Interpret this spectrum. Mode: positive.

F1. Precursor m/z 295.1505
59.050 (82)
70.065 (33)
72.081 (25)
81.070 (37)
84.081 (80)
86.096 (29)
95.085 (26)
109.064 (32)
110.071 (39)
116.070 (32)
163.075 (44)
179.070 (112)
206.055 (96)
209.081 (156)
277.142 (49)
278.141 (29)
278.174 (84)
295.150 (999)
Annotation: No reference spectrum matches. Formula: undetermined. By mass alone: 116.070 C5H10NO2+, 95.085 C7H11+, 86.096 C5H12N+, 84.081 C5H10N+, 81.070 C6H9+, 72.081 C4H10N+, 70.065 C4H8N+, 59.050 C3H7O+. Possible markers: 86.096 (leucine or isoleucine immonium), 84.081 (lysine or pipecolate immonium), 70.065 (proline immonium). It comes off at 158 s.

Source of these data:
Organism: Mus musculus
Mass spectrometer: Q Exactive
Run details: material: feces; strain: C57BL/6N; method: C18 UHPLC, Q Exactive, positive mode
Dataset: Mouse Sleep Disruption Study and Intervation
